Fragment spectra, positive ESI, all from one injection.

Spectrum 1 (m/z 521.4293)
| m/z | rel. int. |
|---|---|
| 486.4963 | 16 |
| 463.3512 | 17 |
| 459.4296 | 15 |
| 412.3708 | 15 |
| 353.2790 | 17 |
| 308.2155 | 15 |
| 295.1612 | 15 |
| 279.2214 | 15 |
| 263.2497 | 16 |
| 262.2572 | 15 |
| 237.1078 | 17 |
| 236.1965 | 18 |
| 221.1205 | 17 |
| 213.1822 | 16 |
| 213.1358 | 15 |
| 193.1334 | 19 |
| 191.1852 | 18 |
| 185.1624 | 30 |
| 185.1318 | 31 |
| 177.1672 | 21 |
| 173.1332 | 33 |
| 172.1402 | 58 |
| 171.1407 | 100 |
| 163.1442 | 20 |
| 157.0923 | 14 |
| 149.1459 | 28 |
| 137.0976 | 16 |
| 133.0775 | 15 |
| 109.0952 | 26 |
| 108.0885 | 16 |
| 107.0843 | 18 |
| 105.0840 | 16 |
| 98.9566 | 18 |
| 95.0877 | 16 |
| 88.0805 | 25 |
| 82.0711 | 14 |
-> Tentative composition C31H57N2O4+. This scan alone may not settle the call. Some main peaks are unassigned, so the spectrum may be mixed. Retention 16.2 min.

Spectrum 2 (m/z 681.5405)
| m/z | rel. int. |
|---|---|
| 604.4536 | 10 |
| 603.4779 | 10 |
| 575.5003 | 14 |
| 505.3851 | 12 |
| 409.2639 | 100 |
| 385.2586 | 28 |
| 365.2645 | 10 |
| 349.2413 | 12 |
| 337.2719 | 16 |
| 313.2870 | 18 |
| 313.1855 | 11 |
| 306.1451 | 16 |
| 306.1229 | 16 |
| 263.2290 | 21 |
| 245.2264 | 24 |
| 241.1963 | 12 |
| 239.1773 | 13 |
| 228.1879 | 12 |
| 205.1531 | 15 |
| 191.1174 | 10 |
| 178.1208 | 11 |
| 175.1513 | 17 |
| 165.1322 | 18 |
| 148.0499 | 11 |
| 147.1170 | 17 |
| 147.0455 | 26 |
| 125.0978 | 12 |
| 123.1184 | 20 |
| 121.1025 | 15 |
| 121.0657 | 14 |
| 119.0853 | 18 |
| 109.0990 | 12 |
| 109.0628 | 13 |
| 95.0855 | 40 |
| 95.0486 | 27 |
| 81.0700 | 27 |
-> Fragments with one fitting formula: 147.1170 C11H15+, 121.0657 C8H9O+, 119.0853 C9H11+, 95.0855 C7H11+, 81.0700 C6H9+. No confident formula. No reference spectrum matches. Retention 16.3 min.

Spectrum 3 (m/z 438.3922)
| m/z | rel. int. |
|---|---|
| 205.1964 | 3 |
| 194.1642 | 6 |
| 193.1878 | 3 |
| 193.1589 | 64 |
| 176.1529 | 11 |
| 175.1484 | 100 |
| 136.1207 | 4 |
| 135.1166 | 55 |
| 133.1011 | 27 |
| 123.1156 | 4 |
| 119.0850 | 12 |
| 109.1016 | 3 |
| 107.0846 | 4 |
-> Likely formula C27H48O3 ([M+NH4]+, ion C27H52NO3+). Retention 16.0 min.
Fragment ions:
- 119.0850: C9H11+
- 133.1011: C10H13+
- 135.1166: C10H15+
- 175.1484: C13H19+
- 193.1589: C13H21O+

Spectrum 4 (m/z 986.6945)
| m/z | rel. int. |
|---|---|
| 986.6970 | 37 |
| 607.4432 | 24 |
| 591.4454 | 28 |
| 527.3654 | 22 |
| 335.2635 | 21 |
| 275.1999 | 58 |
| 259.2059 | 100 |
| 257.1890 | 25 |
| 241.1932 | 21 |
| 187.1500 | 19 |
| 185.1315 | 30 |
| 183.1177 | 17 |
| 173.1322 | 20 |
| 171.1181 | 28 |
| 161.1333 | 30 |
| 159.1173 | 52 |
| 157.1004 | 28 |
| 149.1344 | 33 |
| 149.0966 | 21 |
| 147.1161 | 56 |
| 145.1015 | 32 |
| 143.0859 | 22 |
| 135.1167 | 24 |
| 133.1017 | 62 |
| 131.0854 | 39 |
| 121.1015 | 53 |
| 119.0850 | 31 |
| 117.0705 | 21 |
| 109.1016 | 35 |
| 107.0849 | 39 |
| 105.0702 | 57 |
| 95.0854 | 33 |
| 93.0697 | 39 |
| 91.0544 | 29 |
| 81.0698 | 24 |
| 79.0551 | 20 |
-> Fragments with one fitting formula: 173.1322 C13H17+, 161.1333 C12H17+, 159.1173 C12H15+, 145.1015 C11H13+, 143.0859 C11H11+, 135.1167 C10H15+, 133.1017 C10H13+, 131.0854 C10H11+, 121.1015 C9H13+, 117.0705 C9H9+, 109.1016 C8H13+, 105.0702 C8H9+, 95.0854 C7H11+, 93.0697 C7H9+, 91.0544 C7H7+, 81.0698 C6H9+, 79.0551 C6H7+. Possible markers: 91.0544 (benzyl or tropylium). No confident formula. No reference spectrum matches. Retention 16.0 min.

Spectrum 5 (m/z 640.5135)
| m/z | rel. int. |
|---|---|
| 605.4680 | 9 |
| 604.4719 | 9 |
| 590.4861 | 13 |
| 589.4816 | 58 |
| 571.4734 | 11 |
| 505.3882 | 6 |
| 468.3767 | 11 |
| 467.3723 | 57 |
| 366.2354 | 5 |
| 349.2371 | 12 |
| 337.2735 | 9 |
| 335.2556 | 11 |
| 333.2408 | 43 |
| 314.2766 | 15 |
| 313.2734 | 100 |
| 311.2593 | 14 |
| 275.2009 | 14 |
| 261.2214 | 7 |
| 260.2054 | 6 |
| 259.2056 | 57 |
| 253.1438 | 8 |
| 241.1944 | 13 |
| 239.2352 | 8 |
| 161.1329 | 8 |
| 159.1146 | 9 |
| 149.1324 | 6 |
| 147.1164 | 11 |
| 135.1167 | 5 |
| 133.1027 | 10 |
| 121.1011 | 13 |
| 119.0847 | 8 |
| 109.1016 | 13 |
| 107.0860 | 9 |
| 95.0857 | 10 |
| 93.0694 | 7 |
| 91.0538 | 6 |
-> Tentative composition C37H70NO7+. Another ion of the same compound would help confirm this. Retention 16.2 min.
Fragment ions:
- 91.0538: C7H7+
- 93.0694: C7H9+
- 95.0857: C7H11+
- 107.0860: C8H11+
- 109.1016: C8H13+
- 119.0847: C9H11+
- 121.1011: C9H13+
- 135.1167: C10H15+
- 147.1164: C11H15+
- 149.1324: C11H17+
- 161.1329: C12H17+
- 239.2352: C16H31O+
- 241.1944: C18H25+
- 253.1438: C14H21O4+
- 259.2056: C18H27O+
- 261.2214: C18H29O+
- 275.2009: C18H27O2+
- 311.2593: C19H35O3+
- 313.2734: C19H37O3+
- 333.2408: C21H33O3+
- 335.2556: C21H35O3+
- 337.2735: C21H37O3+
- 349.2371: C21H33O4+
- 467.3723: C28H51O5+

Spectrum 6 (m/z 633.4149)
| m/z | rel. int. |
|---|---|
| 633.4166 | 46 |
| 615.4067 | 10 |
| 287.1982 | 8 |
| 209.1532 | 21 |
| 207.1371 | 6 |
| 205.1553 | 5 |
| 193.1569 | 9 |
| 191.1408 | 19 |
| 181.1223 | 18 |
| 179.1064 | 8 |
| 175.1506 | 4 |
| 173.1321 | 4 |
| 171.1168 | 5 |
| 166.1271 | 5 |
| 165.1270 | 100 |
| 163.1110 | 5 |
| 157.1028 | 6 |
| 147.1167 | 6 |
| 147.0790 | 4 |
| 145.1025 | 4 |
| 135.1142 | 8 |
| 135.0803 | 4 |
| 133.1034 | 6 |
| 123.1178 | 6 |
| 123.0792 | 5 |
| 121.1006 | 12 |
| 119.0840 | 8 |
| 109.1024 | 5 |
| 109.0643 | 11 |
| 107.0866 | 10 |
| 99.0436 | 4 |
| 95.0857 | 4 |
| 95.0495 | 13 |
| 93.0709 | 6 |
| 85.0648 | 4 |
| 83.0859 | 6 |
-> Tentative composition C40H57O6+. Retention 16.3 min.
Fragment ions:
- 83.0859: C6H11+
- 85.0648: C5H9O+
- 93.0709: C7H9+
- 95.0495: C6H7O+
- 95.0857: C7H11+
- 99.0436: C5H7O2+
- 107.0866: C8H11+
- 109.0643: C7H9O+
- 109.1024: C8H13+
- 121.1006: C9H13+
- 123.0792: C8H11O+
- 123.1178: C9H15+
- 135.0803: C9H11O+
- 147.1167: C11H15+
- 163.1110: C11H15O+
- 165.1270: C11H17O+
- 171.1168: C13H15+
- 173.1321: C13H17+
- 179.1064: C11H15O2+
- 181.1223: C11H17O2+
- 207.1371: C13H19O2+
- 209.1532: C13H21O2+
- 615.4067: C40H55O5+ loss of H2O
- 633.4166: C40H57O6+ (precursor)

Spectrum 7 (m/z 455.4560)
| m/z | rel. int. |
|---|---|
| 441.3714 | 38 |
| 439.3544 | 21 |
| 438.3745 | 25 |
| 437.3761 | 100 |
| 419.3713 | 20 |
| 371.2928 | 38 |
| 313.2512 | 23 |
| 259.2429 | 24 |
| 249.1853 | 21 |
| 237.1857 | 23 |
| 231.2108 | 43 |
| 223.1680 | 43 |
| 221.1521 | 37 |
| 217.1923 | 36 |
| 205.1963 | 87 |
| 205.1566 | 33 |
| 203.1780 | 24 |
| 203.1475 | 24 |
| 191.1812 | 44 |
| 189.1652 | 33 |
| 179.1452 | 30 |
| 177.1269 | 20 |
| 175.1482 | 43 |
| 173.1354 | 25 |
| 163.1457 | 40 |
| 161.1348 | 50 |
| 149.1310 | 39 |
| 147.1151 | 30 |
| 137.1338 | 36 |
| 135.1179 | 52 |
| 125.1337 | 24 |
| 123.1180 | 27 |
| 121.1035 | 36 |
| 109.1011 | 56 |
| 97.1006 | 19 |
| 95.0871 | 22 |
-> Fragments with one fitting formula: 135.1179 C10H15+, 125.1337 C9H17+, 123.1180 C9H15+, 109.1011 C8H13+, 97.1006 C7H13+. No confident formula. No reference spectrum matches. Retention 16.1 min.

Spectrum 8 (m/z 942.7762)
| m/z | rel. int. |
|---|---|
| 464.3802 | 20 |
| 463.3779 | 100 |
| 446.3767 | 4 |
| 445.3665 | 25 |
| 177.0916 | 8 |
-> Likely formula C29H50O4 ([2M+NH4]+, ion C58H104NO8+). Another ion of the same compound would help confirm this. Retention 16.2 min.
Fragment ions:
- 177.0916: C11H13O2+
- 445.3665: C29H49O3+
- 446.3767: C32H48N+
- 463.3779: C29H51O4+

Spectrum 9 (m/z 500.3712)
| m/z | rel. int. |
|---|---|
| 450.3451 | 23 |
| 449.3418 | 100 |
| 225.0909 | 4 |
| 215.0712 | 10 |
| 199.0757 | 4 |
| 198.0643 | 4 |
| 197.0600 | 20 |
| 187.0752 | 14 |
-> Tentative composition C31H50NO4+. Retention 16.1 min.

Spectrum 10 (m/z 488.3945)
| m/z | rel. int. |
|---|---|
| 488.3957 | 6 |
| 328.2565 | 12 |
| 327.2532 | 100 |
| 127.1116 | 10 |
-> Tentative composition C27H54NO6+. Retention 16.0 min.
Fragment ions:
- 127.1116: C8H15O+
- 327.2532: C19H35O4+
- 488.3957: C27H54NO6+ (precursor)

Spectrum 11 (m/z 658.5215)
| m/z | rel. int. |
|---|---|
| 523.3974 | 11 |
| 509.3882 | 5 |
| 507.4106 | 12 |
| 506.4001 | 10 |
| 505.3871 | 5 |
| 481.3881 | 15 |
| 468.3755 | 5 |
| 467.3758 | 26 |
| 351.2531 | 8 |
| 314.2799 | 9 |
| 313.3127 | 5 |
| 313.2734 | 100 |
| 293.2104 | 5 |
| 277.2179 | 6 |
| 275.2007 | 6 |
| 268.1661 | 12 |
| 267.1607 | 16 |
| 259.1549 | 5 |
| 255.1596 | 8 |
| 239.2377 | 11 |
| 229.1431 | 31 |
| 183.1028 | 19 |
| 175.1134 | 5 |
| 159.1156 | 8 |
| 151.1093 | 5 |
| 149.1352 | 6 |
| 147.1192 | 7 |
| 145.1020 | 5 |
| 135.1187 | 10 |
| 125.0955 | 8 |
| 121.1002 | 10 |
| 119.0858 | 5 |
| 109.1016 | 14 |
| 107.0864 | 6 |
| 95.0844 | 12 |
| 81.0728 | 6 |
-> Tentative composition C37H72NO8+. Retention 16.1 min.
Fragment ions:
- 95.0844: C7H11+
- 107.0864: C8H11+
- 109.1016: C8H13+
- 119.0858: C9H11+
- 121.1002: C9H13+
- 125.0955: C8H13O+
- 145.1020: C11H13+
- 159.1156: C12H15+
- 183.1028: C10H15O3+
- 229.1431: C12H21O4+
- 239.2377: C16H31O+
- 255.1596: C14H23O4+
- 259.1549: C13H23O5+
- 267.1607: C15H23O4+
- 268.1661: C15H24O4+•
- 275.2007: C18H27O2+
- 277.2179: C18H29O2+
- 293.2104: C18H29O3+
- 313.2734: C19H37O3+
- 351.2531: C21H35O4+
- 467.3758: C28H51O5+
- 481.3881: C29H53O5+

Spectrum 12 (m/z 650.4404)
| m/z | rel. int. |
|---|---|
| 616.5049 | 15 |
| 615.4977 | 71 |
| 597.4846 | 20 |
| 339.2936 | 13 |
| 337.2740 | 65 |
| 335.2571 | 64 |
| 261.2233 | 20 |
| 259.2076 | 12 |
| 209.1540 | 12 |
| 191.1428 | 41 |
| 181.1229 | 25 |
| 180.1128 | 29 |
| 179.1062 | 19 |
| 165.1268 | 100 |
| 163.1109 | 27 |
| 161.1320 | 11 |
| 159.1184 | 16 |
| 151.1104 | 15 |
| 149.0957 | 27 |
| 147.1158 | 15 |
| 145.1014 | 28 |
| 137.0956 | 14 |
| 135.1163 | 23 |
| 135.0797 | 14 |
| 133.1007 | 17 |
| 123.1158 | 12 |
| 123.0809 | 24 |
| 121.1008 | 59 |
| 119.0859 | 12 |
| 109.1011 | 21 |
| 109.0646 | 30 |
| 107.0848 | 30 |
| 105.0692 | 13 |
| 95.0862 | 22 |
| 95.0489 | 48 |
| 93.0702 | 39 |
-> Tentative composition C40H60NO6+. Retention 16.3 min.
Fragment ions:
- 93.0702: C7H9+
- 95.0489: C6H7O+
- 95.0862: C7H11+
- 105.0692: C8H9+
- 107.0848: C8H11+
- 109.0646: C7H9O+
- 109.1011: C8H13+
- 119.0859: C9H11+
- 121.1008: C9H13+
- 123.0809: C8H11O+
- 123.1158: C9H15+
- 133.1007: C10H13+
- 135.0797: C9H11O+
- 135.1163: C10H15+
- 137.0956: C9H13O+
- 145.1014: C11H13+
- 147.1158: C11H15+
- 149.0957: C10H13O+
- 161.1320: C12H17+
- 163.1109: C11H15O+
- 165.1268: C11H17O+
- 179.1062: C11H15O2+
- 181.1229: C11H17O2+
- 191.1428: C13H19O+
- 209.1540: C13H21O2+
- 259.2076: C18H27O+
- 261.2233: C18H29O+
- 335.2571: C21H35O3+
- 337.2740: C21H37O3+
- 339.2936: C24H37N+•

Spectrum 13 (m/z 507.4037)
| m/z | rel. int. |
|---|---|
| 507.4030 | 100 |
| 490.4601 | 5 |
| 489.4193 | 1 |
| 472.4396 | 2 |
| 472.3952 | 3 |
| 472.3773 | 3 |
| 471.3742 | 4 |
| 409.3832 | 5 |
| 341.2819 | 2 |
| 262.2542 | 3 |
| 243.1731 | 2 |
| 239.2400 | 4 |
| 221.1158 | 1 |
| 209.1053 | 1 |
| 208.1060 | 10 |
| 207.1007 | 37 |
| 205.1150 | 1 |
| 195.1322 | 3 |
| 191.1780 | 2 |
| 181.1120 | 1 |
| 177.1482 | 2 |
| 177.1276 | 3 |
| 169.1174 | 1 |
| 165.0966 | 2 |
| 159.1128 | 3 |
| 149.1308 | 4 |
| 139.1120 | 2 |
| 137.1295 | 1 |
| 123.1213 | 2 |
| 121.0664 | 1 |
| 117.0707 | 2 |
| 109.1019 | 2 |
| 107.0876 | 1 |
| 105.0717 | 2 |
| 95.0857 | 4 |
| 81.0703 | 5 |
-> Tentative composition C31H55O5+. Retention 16.3 min.
Fragment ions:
- 81.0703: C6H9+
- 95.0857: C7H11+
- 109.1019: C8H13+
- 117.0707: C9H9+
- 139.1120: C9H15O+
- 177.1276: C12H17O+
- 177.1482: C9H21O3+
- 191.1780: C14H23+
- 207.1007: C12H15O3+
- 243.1731: C17H23O+
- 409.3832: C30H49+ loss of CH6O5
- 507.4030: C31H55O5+ (precursor)

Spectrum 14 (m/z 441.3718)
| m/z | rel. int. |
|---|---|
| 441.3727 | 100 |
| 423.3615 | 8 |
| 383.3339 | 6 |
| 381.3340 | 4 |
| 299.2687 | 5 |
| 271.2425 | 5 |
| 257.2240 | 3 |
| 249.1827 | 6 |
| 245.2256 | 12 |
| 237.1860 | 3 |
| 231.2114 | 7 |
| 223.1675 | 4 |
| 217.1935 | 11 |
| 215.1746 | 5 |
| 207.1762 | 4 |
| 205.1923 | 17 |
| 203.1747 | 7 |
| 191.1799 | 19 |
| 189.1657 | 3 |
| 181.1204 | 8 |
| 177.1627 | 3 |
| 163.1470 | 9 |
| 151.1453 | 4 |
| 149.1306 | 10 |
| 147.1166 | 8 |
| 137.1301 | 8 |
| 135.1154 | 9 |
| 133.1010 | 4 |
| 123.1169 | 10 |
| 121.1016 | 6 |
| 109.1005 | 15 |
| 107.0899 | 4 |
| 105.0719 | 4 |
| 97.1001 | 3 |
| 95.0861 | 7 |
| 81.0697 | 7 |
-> Likely formula C30H48O2 ([M+H]+, ion C30H49O2+). Retention 16.3 min.
Fragment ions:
- 81.0697: C6H9+
- 95.0861: C7H11+
- 97.1001: C7H13+
- 109.1005: C8H13+
- 121.1016: C9H13+
- 123.1169: C9H15+
- 133.1010: C10H13+
- 147.1166: C11H15+
- 163.1470: C12H19+
- 177.1627: C13H21+
- 191.1799: C14H23+
- 217.1935: C16H25+
- 223.1675: C14H23O2+
- 231.2114: C17H27+
- 237.1860: C15H25O2+
- 245.2256: C18H29+
- 271.2425: C20H31+
- 383.3339: C27H43O+ loss of C3H6O
- 423.3615: C30H47O+ loss of H2O
- 441.3727: C30H49O2+ (precursor)

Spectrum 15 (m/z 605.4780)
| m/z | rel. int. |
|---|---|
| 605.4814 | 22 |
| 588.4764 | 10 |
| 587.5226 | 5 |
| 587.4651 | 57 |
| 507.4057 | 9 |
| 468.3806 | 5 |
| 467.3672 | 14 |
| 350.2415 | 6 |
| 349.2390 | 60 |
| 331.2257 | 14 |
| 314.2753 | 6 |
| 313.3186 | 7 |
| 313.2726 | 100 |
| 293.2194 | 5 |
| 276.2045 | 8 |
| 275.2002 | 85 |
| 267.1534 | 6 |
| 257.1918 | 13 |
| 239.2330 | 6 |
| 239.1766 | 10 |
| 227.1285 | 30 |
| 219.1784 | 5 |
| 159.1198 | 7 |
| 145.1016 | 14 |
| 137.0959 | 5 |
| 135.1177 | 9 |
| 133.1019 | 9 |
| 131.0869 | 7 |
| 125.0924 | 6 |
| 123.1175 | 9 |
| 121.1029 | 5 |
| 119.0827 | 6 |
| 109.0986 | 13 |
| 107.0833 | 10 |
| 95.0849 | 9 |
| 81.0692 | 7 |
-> Tentative composition C37H65O6+. Retention 16.3 min.
Fragment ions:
- 81.0692: C6H9+
- 95.0849: C7H11+
- 123.1175: C9H15+
- 133.1019: C10H13+
- 135.1177: C10H15+
- 137.0959: C9H13O+
- 145.1016: C11H13+
- 227.1285: C12H19O4+
- 257.1918: C18H25O+
- 275.2002: C18H27O2+
- 313.2726: C19H37O3+
- 331.2257: C21H31O3+
- 349.2390: C21H33O4+
- 507.4057: C31H55O5+ loss of C6H10O
- 587.4651: C37H63O5+ loss of H2O
- 588.4764: C37H64O5+•
- 605.4814: C37H65O6+ (precursor)

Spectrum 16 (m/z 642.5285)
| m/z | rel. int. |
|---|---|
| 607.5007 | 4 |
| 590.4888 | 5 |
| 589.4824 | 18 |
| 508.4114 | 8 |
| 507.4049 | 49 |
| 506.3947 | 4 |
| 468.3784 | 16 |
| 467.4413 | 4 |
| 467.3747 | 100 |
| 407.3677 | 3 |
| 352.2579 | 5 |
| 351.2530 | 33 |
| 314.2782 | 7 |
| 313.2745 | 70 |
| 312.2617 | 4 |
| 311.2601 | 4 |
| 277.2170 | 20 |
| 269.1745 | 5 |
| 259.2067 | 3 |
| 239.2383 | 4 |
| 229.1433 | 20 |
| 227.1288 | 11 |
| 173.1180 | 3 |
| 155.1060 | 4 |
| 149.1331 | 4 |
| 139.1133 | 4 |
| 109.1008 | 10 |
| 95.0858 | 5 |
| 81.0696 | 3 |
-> Likely formula C37H68O7 ([M+NH4]+, ion C37H72NO7+). Retention 15.9 min.
Fragment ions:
- 95.0858: C7H11+
- 109.1008: C8H13+
- 155.1060: C9H15O2+
- 227.1288: C12H19O4+
- 229.1433: C12H21O4+
- 239.2383: C16H31O+
- 269.1745: C15H25O4+
- 277.2170: C18H29O2+
- 313.2745: C19H37O3+
- 351.2530: C21H35O4+
- 467.3747: C28H51O5+
- 589.4824: C37H65O5+ loss of 2 H2O + NH3

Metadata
Species: Euphorbia cyparissias
Instrument: Maxis II q-TOF
Preparation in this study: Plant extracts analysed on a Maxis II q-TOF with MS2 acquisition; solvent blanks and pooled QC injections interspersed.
Study: Various plant parts
Keywords: Euphorbia, LC-MS
